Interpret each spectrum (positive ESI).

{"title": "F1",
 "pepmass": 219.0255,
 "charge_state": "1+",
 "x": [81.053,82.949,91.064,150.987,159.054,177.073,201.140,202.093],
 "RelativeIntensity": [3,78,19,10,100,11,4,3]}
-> Likely inorganic or metal-containing ion. This scan alone may not settle the call. RT = 110 s

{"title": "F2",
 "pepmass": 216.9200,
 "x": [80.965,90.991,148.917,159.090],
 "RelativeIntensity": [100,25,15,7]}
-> Likely inorganic or metal-containing ion. RT = 106 s

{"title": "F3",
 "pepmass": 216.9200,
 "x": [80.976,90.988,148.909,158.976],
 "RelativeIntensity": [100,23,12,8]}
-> Likely inorganic or metal-containing ion. This scan alone may not settle the call. RT = 108 s

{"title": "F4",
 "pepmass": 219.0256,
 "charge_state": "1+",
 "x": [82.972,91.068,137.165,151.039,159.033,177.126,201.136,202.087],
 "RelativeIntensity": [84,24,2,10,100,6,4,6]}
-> Likely inorganic or metal-containing ion. This scan alone may not settle the call. RT = 111 s

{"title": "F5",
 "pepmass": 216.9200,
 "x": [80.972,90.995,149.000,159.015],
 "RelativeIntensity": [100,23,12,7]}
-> Likely inorganic or metal-containing ion. This scan alone may not settle the call. RT = 106 s

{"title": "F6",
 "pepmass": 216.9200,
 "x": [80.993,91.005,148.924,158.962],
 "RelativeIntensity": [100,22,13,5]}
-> Likely inorganic or metal-containing ion. This scan alone may not settle the call. RT = 107 s

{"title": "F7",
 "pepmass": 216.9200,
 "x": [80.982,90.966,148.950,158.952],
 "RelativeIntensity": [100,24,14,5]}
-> Likely inorganic or metal-containing ion. RT = 109 s

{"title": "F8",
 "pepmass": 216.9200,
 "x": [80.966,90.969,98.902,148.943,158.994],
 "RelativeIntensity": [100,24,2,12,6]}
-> Likely inorganic or metal-containing ion. RT = 110 s

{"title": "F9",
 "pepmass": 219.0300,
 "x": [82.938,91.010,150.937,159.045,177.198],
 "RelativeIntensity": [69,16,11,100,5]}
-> Likely inorganic or metal-containing ion. This scan alone may not settle the call. RT = 110 s

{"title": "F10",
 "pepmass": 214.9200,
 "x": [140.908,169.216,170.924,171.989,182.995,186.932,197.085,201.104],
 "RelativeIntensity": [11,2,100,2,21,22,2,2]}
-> Likely inorganic or metal-containing ion. RT = 97 s

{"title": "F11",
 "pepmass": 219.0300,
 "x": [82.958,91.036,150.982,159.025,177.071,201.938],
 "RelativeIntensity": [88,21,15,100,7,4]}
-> Likely inorganic or metal-containing ion. This scan alone may not settle the call. RT = 109 s

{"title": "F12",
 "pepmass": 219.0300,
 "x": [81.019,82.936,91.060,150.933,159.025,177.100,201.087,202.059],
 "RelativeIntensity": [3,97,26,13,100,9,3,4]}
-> Likely inorganic or metal-containing ion. This scan alone may not settle the call. RT = 108 s

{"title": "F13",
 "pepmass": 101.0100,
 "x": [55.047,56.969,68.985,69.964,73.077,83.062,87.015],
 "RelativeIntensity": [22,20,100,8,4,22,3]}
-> Likely inorganic or metal-containing ion. This scan alone may not settle the call. RT = 99 s

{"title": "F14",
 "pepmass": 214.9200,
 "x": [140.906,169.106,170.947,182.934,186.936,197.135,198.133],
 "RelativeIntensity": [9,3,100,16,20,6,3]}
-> Likely inorganic or metal-containing ion. This scan alone may not settle the call. RT = 98 s

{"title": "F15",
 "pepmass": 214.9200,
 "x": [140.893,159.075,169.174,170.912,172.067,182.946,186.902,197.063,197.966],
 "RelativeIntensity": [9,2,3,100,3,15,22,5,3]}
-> Likely inorganic or metal-containing ion. This scan alone may not settle the call. RT = 97 s

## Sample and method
Organism or sample type: Homo sapiens
Instrument: LTQ Orbitrap Velos (Thermo Scientific)
Study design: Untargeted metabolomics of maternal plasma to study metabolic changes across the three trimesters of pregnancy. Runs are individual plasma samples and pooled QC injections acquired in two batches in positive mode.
This injection: material: maternal plasma
Title: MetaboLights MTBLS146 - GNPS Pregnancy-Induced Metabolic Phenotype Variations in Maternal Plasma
Tags: Homo sapiens
